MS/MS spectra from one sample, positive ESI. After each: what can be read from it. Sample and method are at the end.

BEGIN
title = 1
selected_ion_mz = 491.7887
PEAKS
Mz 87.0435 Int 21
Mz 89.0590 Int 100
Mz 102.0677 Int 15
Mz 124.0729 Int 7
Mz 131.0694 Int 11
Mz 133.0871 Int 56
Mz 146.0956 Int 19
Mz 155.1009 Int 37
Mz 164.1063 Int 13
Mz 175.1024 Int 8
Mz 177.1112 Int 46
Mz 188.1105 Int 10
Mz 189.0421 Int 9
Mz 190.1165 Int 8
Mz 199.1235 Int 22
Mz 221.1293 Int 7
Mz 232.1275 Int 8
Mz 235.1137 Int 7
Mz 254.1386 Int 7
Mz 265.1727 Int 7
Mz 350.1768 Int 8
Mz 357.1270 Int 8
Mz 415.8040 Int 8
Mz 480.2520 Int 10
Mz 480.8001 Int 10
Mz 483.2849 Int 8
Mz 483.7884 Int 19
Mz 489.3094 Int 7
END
Small ions: 146.0956 C10H12N+, 89.0590 C4H9O2+, 87.0435 C4H7O2+. It comes off at 3.4 min.

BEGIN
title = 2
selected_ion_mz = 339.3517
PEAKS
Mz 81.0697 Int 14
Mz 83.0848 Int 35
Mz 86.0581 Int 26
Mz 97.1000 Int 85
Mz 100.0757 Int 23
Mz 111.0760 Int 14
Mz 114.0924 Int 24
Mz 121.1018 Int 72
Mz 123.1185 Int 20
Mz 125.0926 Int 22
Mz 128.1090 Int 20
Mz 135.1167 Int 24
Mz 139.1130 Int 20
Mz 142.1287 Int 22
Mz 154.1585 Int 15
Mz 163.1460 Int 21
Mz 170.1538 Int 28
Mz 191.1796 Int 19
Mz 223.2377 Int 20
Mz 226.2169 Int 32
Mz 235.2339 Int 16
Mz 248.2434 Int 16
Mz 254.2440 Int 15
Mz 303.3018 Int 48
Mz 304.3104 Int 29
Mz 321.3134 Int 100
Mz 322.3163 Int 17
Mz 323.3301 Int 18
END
Small ions: 135.1167 C10H15+, 121.1018 C9H13+, 100.0757 C5H10NO+, 97.1000 C7H13+, 83.0848 C6H11+, 81.0697 C6H9+. It comes off at 8.4 min.

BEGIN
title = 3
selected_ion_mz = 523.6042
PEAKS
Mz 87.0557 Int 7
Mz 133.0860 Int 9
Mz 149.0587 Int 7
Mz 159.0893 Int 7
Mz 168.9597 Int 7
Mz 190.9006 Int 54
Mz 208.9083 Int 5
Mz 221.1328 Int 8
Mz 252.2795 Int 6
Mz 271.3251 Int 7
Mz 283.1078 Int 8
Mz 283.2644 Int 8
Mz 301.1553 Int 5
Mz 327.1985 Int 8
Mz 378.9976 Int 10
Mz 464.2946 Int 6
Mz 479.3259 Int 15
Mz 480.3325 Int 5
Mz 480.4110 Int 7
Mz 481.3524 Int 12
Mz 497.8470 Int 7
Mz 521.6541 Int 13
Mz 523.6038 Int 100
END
Small ions: 133.0860 C6H13O3+, 87.0557 C3H7N2O+. It comes off at 9.8 min.

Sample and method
Sample origin: Homo sapiens
Acquired on: maXis
Preparation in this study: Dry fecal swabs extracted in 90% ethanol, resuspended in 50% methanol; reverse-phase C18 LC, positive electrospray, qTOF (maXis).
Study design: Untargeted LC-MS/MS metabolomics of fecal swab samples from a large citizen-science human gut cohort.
Clinical group: unhealthy (not otherwise specified)
Extract: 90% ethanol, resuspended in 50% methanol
Material: feces
Title: AmericanGut3K dataset
